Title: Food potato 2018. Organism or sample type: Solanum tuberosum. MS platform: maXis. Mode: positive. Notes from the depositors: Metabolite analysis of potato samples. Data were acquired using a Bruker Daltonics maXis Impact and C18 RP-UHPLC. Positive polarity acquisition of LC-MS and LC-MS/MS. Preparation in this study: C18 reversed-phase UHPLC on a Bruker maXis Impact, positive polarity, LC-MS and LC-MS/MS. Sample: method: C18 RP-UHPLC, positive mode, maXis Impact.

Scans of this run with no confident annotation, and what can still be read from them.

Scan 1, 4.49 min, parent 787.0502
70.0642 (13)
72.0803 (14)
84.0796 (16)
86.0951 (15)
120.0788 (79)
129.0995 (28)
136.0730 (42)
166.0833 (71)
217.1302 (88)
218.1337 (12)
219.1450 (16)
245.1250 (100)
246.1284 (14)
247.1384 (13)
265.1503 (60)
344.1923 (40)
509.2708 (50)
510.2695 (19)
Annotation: Small ions: 86.0951 C5H12N+, 84.0796 C5H10N+, 72.0803 C4H10N+, 70.0642 C4H8N+.

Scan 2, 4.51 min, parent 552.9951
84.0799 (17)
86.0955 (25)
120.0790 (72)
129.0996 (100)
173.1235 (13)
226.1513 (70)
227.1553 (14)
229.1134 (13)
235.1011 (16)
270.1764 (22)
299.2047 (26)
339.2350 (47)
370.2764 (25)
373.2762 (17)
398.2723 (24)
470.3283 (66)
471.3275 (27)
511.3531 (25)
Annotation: Small ions: 86.0955 C5H12N+, 84.0799 C5H10N+.

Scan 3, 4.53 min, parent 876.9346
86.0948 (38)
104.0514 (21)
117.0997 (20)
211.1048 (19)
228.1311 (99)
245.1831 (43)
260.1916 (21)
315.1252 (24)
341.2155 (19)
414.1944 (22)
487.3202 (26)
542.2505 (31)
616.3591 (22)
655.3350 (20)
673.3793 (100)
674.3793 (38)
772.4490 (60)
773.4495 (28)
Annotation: Small ions: 117.0997 C5H13N2O+, 86.0948 C5H12N+.

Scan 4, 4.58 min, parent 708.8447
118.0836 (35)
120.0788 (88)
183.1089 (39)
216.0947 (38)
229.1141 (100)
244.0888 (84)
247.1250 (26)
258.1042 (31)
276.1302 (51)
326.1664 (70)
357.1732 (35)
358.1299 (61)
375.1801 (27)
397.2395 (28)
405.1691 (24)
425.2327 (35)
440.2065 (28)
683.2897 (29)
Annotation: Small ions: 118.0836 C5H12NO2+.

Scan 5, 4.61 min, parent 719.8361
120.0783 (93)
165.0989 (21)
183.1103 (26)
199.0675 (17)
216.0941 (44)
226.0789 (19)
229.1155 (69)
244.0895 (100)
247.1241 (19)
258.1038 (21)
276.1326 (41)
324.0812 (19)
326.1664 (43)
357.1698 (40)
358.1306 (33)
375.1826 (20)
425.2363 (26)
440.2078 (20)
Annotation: Unassigned.

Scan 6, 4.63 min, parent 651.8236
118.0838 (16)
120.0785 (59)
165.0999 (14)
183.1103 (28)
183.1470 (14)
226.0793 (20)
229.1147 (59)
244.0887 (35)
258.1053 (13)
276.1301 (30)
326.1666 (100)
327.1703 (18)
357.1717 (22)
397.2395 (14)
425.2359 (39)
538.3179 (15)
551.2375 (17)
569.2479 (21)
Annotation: Small ions: 118.0838 C5H12NO2+.

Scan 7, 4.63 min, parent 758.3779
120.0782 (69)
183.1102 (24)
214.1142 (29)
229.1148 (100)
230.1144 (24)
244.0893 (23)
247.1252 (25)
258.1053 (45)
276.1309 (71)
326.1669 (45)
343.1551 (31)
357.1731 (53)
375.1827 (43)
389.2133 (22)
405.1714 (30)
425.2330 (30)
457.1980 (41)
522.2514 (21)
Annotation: Unassigned.

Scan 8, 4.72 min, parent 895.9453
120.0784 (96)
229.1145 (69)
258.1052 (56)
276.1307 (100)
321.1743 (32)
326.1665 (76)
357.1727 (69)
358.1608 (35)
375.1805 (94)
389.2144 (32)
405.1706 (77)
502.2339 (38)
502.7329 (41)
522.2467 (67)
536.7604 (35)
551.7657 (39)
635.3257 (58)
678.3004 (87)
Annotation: No annotation.

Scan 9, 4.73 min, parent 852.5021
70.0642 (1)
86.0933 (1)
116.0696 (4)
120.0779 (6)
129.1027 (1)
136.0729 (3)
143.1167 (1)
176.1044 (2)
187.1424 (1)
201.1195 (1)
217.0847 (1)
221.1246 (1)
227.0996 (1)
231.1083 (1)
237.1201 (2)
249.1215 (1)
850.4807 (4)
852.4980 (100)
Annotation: Small ions: 116.0696 C5H10NO2+, 70.0642 C4H8N+.

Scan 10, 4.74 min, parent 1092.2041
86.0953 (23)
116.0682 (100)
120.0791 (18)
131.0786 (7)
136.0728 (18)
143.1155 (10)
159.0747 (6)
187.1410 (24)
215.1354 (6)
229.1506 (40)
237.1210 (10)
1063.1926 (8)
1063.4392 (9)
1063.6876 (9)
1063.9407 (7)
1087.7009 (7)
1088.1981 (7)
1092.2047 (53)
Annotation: Small ions: 116.0682 C5H10NO2+, 86.0953 C5H12N+.

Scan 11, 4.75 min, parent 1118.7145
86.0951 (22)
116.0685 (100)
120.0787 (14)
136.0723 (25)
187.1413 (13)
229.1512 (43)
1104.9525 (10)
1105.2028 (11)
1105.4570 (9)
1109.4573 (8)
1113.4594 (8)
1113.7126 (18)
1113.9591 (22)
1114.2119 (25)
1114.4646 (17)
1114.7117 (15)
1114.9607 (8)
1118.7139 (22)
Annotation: Small ions: 116.0685 C5H10NO2+, 86.0951 C5H12N+.

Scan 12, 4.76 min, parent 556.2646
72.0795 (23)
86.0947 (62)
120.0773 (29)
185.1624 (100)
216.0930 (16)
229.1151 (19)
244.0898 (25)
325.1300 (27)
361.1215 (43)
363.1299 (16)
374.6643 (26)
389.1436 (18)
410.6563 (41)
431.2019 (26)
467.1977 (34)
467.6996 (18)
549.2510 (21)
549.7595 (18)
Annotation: Small ions: 86.0947 C5H12N+, 72.0795 C4H10N+.

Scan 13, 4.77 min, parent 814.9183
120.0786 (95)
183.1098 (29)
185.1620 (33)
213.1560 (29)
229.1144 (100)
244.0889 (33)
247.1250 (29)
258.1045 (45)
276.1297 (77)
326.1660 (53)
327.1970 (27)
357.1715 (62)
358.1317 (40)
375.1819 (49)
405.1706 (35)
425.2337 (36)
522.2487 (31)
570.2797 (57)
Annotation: Unassigned.

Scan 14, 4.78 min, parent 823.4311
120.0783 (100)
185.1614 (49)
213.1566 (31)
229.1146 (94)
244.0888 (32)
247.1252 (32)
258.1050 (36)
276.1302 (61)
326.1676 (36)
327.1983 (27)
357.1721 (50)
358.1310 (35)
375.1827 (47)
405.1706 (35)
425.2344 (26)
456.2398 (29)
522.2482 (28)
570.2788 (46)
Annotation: Unknown.

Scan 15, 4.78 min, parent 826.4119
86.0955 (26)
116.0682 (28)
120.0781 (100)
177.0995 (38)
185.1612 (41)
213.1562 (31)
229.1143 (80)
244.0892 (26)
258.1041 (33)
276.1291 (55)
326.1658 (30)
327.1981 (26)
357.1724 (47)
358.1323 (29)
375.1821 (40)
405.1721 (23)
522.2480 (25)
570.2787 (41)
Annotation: Small ions: 116.0682 C5H10NO2+, 86.0955 C5H12N+.

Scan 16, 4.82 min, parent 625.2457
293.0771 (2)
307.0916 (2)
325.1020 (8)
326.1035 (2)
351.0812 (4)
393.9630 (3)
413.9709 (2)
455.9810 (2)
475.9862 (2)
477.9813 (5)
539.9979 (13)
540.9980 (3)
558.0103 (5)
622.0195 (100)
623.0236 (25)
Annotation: Ion formula C36H37N2O8+; adduct and structure open. A better scan would help confirm this. Some main peaks are unassigned, so the spectrum may be mixed.

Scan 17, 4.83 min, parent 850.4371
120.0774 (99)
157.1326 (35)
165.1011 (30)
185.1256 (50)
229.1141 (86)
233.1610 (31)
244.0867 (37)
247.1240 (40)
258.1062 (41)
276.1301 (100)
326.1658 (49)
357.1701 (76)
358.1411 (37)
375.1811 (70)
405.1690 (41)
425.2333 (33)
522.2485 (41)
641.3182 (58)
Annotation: No confident match or formula.

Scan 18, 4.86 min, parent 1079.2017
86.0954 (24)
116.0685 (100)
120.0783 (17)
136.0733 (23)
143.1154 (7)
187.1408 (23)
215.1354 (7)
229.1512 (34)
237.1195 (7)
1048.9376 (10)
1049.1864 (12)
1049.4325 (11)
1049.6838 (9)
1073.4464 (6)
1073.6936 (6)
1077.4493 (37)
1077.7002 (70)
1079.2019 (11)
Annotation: Precursor loses CH2O to 1049.1864. Small ions: 116.0685 C5H10NO2+, 86.0954 C5H12N+.

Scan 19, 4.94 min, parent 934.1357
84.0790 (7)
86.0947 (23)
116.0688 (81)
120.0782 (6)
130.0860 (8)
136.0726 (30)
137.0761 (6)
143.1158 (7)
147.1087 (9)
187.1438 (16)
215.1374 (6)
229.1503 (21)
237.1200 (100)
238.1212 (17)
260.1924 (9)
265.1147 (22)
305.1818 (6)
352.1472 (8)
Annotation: Small ions: 116.0688 C5H10NO2+, 86.0947 C5H12N+, 84.0790 C5H10N+.

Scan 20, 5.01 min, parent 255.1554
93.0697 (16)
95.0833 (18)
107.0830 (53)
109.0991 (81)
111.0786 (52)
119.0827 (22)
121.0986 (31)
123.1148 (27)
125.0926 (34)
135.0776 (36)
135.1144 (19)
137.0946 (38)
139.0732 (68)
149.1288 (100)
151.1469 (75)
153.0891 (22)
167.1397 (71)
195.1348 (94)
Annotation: Ion formula C14H23O4+; adduct and structure open.
Peak formulas, by exact mass: 93.0697 C7H9+ | 95.0833 C7H11+ | 109.0991 C8H13+ | 111.0786 C7H11O+ | 121.0986 C9H13+ | 123.1148 C9H15+ | 135.1144 C10H15+ | 137.0946 C9H13O+ | 139.0732 C8H11O2+ | 151.1469 C11H19+ | 153.0891 C9H13O2+ | 195.1348 C12H19O2+ loss of C2H4O2

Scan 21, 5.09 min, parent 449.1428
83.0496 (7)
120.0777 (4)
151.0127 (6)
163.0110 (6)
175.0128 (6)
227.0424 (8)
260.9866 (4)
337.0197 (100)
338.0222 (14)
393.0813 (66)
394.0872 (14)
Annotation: [M+H]+ of C19H30O8P2; best candidate, uncertain: CC(C)(C)c1ccc(OP2(=O)OCC3(COP(=O)(O)OC3)CO2)c(C(C)(C)C)c1.
Chance of each structure for C19H30O8P2 [M+H]+: CC(C)(C)c1ccc(OP2(=O)OCC3(COP(=O)(O)OC3)CO2)c(C(C)(C)C)c1, p=55% | none of these, p=45%
Peak formulas, by exact mass: 83.0496 C5H7O+ | 151.0127 C4H8O4P+ | 175.0128 C6H8O4P+ | 337.0197 C11H15O8P2+ | 393.0813 C15H23O8P2+ loss of C4H8

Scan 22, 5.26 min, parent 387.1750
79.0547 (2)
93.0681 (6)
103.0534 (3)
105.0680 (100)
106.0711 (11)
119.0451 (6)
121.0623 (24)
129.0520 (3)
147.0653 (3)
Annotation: [M+H]+ of C22H26O6; best candidate, uncertain: Cc1ccc(C2OC3COC(c4ccc(C)cc4)OC3C(C(O)CO)O2)cc1.
Chance of each structure for C22H26O6 [M+H]+: Cc1ccc(C2OC3COC(c4ccc(C)cc4)OC3C(C(O)CO)O2)cc1, p=51% | Cc1ccc(C2OCC(C3OC(c4ccc(C)cc4)OC3C(O)CO)O2)cc1, p=5% | Cc1ccc(C2OCC(C(O)C(O)C3COC(c4ccc(C)cc4)O3)O2)cc1, p=4% | none of these, p=40%
Peak formulas, by exact mass: 93.0681 C7H9+ | 105.0680 C8H9+ | 121.0623 C8H9O+

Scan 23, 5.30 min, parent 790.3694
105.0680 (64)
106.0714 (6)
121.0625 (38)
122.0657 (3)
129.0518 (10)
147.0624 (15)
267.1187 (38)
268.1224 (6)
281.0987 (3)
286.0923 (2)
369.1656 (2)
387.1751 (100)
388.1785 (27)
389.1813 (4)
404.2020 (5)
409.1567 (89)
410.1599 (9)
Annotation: Best ion formula, uncertain: C44H56NO12+. This ion alone may not settle the call.
Peak formulas, by exact mass: 105.0680 C8H9+ | 121.0625 C8H9O+ | 147.0624 C6H11O4+ | 267.1187 C14H19O5+ | 404.2020 C22H30NO6+ | 409.1567 C31H21O+

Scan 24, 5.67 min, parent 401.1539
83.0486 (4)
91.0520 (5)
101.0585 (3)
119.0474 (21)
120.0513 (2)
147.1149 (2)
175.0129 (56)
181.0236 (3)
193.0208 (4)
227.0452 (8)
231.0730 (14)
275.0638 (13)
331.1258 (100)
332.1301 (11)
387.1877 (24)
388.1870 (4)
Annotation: Unassigned.

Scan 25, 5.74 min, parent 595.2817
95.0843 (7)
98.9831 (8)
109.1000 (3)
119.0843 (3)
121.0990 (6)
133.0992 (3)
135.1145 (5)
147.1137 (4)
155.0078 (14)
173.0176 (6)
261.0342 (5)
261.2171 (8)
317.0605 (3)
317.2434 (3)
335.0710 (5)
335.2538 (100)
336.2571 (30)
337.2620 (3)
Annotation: Probably LPI 18:3, C27H47O12P, as [M+H]+.
Peak formulas, by exact mass: 95.0843 C7H11+ | 98.9831 H4O4P+ | 121.0990 C9H13+ | 135.1145 C10H15+ | 155.0078 C3H8O5P+ | 261.0342 C6H14O9P+ | 261.2171 C18H29O+ | 335.0710 C9H20O11P+ | 335.2538 C21H35O3+
